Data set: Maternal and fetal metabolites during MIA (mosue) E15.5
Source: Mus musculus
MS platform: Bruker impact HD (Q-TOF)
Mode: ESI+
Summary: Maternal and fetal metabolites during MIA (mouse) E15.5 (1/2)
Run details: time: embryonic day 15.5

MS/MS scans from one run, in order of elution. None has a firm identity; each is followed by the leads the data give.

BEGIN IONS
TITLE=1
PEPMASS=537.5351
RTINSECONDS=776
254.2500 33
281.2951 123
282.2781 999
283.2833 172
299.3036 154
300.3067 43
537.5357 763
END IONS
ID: Tentatively N-[2-(hexadecanoylamino)ethyl]hexadecanamide, CCCCCCCCCCCCCCCC(=O)NCCNC(=O)CCCCCCCCCCCCCCC or a related isomer (C34H68N2O2, [M+H]+). Class: Fatty Acyls. This scan alone may not settle the call. Confidence 0.67.
Assigned peaks: 281.2951 = C18H37N2+ | 282.2781 = C18H36NO+ | 299.3036 = C18H39N2O+ | 537.5357 = precursor
Chance of each structure for C34H68N2O2 [M+H]+: N-[2-(hexadecanoylamino)ethyl]hexadecanamide, CCCCCCCCCCCCCCCC(=O)NCCNC(=O)CCCCCCCCCCCCCCC 67% | not listed 33%

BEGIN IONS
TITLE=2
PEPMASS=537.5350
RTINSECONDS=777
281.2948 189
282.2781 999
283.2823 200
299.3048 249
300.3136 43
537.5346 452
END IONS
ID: Tentatively N-[2-(hexadecanoylamino)ethyl]hexadecanamide, CCCCCCCCCCCCCCCC(=O)NCCNC(=O)CCCCCCCCCCCCCCC or a related isomer (C34H68N2O2, [M+H]+). Class: Fatty Acyls. Confidence 0.68.
Assigned peaks: 281.2948 = C18H37N2+ | 282.2781 = C18H36NO+ | 299.3048 = C18H39N2O+ | 537.5346 = precursor
Chance of each structure for C34H68N2O2 [M+H]+: N-[2-(hexadecanoylamino)ethyl]hexadecanamide, CCCCCCCCCCCCCCCC(=O)NCCNC(=O)CCCCCCCCCCCCCCC 68% | not listed 32%

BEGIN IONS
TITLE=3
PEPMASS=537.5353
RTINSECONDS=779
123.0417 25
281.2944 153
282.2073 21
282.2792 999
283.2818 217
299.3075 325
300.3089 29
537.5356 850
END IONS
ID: Tentatively N-[2-(hexadecanoylamino)ethyl]hexadecanamide, CCCCCCCCCCCCCCCC(=O)NCCNC(=O)CCCCCCCCCCCCCCC or a related isomer (C34H68N2O2, [M+H]+). Class: Fatty Acyls. This scan alone may not settle the call. Confidence 0.64.
Assigned peaks: 281.2944 = C18H37N2+ | 282.2792 = C18H36NO+ | 537.5356 = precursor
Chance of each structure for C34H68N2O2 [M+H]+: N-[2-(hexadecanoylamino)ethyl]hexadecanamide, CCCCCCCCCCCCCCCC(=O)NCCNC(=O)CCCCCCCCCCCCCCC 64% | not listed 36%

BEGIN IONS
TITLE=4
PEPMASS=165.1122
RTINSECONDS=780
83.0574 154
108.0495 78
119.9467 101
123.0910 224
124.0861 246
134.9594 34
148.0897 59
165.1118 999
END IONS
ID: Ion formula probably C8H13N4+. This scan alone may not settle the call. Confidence 0.60.
Assigned peaks: 123.0910 = C7H11N2+ loss of CH2N2 | 124.0861 = C6H10N3+ loss of C2H3N | 165.1118 = precursor

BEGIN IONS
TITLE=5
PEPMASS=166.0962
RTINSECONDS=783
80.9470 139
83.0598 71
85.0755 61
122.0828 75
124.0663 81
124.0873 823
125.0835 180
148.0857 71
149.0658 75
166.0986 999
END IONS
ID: Fragments with one fitting formula: 148.0857 C8H10N3+, 85.0755 C4H9N2+, 83.0598 C4H7N2+.

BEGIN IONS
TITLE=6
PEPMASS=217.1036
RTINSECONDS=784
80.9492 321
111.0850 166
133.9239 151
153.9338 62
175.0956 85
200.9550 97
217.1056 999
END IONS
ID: Likely inorganic or metal-containing ion. This scan alone may not settle the call. Confidence 0.77.

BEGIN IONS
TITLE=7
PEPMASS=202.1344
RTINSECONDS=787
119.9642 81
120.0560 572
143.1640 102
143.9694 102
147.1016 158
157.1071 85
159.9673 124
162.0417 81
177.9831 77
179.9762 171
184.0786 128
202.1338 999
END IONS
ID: Unknown.

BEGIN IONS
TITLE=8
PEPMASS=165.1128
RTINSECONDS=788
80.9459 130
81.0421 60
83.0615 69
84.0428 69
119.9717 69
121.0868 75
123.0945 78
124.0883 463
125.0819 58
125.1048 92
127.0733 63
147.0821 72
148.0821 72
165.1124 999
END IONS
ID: The ion is C8H13N4+. This scan alone may not settle the call.

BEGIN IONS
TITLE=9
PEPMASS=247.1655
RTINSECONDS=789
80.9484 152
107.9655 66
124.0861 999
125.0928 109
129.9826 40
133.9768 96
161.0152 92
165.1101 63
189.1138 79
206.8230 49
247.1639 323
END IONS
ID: Ion formula probably C12H19N6+. This scan alone may not settle the call. Confidence 0.90.
Assigned peaks: 124.0861 = C6H10N3+ loss of C6H9N3 | 247.1639 = precursor

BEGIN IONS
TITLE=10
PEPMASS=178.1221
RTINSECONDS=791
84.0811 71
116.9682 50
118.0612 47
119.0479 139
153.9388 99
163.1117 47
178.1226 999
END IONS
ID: C11H16NO+; most likely C11H15NO as [M+H]+. No structure assigned.

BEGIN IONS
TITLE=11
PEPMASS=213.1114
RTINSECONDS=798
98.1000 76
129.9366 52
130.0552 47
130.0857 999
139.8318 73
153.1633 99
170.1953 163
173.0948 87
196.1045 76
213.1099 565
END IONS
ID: No confident match or formula.

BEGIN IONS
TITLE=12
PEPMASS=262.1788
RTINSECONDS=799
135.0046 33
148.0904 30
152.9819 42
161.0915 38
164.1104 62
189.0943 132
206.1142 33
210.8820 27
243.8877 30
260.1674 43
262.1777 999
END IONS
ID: Ion formula probably C16H24NO2+. This scan alone may not settle the call.

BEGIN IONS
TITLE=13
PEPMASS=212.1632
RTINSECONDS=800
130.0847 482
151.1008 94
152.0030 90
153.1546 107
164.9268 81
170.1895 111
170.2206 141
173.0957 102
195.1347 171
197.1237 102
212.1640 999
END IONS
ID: The ion is C12H22NO2+. This scan alone may not settle the call.

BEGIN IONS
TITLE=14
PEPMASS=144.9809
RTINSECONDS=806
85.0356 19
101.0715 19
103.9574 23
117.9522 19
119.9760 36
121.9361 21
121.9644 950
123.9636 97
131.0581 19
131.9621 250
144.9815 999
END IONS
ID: Likely inorganic or metal-containing ion. Confidence 0.80.

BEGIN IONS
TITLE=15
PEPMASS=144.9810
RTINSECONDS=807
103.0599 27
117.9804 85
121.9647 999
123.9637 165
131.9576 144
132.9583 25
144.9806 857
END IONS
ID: Likely inorganic or metal-containing ion. Confidence 0.80.
